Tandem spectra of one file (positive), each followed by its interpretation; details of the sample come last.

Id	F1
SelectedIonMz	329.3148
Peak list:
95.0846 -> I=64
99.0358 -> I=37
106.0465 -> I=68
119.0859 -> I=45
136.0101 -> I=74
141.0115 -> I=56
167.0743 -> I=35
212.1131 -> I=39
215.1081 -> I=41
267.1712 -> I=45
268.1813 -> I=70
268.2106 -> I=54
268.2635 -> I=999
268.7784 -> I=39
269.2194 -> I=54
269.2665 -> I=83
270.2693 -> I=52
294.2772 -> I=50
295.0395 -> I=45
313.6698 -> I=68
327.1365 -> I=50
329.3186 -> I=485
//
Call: C19H41N2O2+; most likely C19H40N2O2 as [M+H]+. No structure assigned. Confidence 0.81. Observed at 5.3 min.
Fragment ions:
  95.0846 C7H11+
  119.0859 C9H11+
  268.2635 C17H34NO+ (loss of C2H7NO)
  294.2772 C19H36NO+ (loss of H2O + NH3)
  329.3186 C19H41N2O2+ precursor
Candidates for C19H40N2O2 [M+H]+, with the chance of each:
  N,N-dimethyl-3-(tetradecanoylamino)propan-1-amine oxide, CCCCCCCCCCCCCC(=O)NCCC[N+](C)(C)[O-], p=30%
  6-(2-hydroxyethylamino)-N-undecylhexanamide, CCCCCCCCCCCNC(=O)CCCCCNCCO, p=4%
  other, p=66%

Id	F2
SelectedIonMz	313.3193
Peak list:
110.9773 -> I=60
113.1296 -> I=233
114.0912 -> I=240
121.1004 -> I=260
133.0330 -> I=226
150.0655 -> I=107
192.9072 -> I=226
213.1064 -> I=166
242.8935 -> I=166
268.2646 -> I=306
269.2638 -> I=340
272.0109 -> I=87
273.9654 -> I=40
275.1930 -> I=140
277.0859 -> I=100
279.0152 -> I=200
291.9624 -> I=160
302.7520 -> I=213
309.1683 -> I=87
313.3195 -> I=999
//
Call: Tentative composition C19H41N2O+. This scan alone may not settle the call. Some main peaks are unassigned, so the spectrum may be mixed. Observed at 5.3 min.

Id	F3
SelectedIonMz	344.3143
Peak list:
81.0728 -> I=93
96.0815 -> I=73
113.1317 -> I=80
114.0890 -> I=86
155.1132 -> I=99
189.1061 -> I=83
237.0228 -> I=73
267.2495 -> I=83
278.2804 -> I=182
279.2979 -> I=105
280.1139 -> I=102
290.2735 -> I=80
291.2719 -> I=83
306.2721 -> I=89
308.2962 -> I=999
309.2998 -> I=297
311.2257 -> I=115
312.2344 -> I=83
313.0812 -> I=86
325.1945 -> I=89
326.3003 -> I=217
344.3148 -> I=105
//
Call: Tentative composition C20H42NO3+. Observed at 5.3 min.

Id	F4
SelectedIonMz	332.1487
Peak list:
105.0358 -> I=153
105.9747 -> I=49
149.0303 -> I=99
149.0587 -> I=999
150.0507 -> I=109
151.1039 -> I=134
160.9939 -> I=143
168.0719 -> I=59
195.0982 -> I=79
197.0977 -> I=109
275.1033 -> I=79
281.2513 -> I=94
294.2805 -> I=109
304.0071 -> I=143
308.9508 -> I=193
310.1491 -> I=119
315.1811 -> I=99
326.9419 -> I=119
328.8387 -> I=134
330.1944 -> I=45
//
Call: Tentative composition C18H22NO5+. This scan alone may not settle the call. Observed at 5.4 min.

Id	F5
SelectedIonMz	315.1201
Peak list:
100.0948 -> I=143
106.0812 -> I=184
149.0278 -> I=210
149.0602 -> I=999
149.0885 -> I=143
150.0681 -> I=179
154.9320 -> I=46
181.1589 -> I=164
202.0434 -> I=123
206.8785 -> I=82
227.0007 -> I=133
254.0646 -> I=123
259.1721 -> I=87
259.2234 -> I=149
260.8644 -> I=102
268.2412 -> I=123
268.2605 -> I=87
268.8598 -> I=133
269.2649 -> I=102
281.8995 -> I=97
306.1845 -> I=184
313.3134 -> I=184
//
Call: Tentative composition C18H19O5+. This scan alone may not settle the call. Some main peaks are unassigned, so the spectrum may be mixed. Observed at 5.4 min.

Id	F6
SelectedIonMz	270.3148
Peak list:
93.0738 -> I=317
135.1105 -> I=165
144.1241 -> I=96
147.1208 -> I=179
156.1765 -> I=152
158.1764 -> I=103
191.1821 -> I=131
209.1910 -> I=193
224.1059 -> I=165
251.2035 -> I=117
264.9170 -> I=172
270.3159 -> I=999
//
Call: Tentative composition C18H40N+. Observed at 5.5 min.

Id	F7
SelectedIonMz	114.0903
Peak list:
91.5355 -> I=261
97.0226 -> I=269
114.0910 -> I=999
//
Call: The ion is C6H12NO+. This scan alone may not settle the call. Observed at 5.6 min.

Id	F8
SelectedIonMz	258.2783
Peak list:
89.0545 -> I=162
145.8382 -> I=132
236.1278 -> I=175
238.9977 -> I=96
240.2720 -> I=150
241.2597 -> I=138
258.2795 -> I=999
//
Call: Tentative composition C16H36NO+. This scan alone may not settle the call. Observed at 5.6 min.

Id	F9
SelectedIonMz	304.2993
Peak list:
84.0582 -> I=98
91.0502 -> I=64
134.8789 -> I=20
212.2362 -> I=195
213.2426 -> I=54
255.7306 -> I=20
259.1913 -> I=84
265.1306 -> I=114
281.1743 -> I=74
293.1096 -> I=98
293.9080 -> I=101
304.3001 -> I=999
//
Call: The ion is C21H38N+. Observed at 5.7 min.

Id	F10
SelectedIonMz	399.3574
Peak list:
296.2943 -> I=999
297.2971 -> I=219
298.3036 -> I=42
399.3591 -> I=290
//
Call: Likely pendecamaine, CCCCCCCCCCCCCCCC(=O)NCCC[N+](C)(C)CC(=O)[O-] or a close isomer (C23H46N2O3, [M+H]+). Class: Carboxylic acids and derivatives. Confidence 0.80. Observed at 5.8 min.
Fragment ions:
  296.2943 C19H38NO+
  399.3591 C23H47N2O3+ precursor
Candidates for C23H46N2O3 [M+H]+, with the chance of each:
  pendecamaine, CCCCCCCCCCCCCCCC(=O)NCCC[N+](C)(C)CC(=O)[O-], p=80%
  other, p=20%

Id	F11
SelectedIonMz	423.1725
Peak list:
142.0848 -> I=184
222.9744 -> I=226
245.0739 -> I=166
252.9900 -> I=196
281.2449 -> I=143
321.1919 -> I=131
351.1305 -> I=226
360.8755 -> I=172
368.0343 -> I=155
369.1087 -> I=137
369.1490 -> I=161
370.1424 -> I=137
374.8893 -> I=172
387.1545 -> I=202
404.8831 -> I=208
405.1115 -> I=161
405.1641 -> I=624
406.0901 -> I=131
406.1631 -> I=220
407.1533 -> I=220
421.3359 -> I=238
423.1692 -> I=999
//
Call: Neutral losses: H2O to 405.1641, 2 H2O to 387.1545. No confident formula. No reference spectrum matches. Observed at 5.8 min.

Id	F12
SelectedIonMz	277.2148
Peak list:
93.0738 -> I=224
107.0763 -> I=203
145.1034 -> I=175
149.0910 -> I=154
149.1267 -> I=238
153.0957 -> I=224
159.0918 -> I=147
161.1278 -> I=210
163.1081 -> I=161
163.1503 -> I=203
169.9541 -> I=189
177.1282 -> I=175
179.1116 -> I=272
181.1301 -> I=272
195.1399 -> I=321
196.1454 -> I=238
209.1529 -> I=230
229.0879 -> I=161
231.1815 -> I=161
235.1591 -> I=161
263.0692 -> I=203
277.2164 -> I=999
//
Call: Tentative composition C18H29O2+. This scan alone may not settle the call. Some main peaks are unassigned, so the spectrum may be mixed. Observed at 5.9 min.

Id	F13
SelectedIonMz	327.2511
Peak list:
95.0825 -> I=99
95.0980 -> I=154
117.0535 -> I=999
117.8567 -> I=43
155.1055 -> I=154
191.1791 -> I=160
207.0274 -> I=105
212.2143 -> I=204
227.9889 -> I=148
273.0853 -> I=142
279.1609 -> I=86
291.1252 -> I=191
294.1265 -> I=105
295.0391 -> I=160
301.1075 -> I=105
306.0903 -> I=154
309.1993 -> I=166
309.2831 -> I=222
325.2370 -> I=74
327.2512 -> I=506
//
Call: Tentative composition C19H35O4+. This scan alone may not settle the call. Observed at 5.9 min.

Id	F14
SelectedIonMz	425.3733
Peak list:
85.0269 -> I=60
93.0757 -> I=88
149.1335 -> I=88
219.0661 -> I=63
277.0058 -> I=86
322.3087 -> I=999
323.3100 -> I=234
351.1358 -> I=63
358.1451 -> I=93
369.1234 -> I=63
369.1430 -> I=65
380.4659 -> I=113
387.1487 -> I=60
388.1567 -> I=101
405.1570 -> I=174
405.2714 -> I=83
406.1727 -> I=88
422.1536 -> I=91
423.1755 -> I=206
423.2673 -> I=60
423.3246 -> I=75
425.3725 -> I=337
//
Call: Tentative composition C25H49N2O3+. Confidence 0.57. Observed at 6.0 min.
Fragment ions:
  85.0269 C4H5O2+
  149.1335 C11H17+
  322.3087 C21H40NO+
  425.3725 C25H49N2O3+ precursor
Candidates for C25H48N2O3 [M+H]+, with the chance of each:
  CCCCCCCCC=CCCCCCCCC(=O)NCCC[N+](C)(C)CC(=O)[O-], p=45%
  other, p=55%

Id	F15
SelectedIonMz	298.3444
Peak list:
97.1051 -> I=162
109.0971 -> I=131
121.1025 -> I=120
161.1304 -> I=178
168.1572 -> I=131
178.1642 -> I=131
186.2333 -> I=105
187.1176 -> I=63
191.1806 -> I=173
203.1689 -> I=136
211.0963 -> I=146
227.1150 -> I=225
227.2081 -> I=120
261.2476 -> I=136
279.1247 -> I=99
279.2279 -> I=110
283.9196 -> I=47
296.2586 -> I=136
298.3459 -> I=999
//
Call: Tentative composition C20H44N+. This scan alone may not settle the call. Some main peaks are unassigned, so the spectrum may be mixed. Observed at 6.1 min.

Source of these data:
Source: Homo sapiens
Mass spectrometer: maXis
Preparation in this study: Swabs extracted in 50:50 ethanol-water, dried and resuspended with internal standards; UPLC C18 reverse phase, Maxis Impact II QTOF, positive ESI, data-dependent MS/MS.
This injection: clinical group: healthy; time: Week 8; method: reverse phase C18, positive ESI, Maxis Impact II; material: skin swab, upper back
Project: Lululemon clothes study
Tags: clothes, beauty
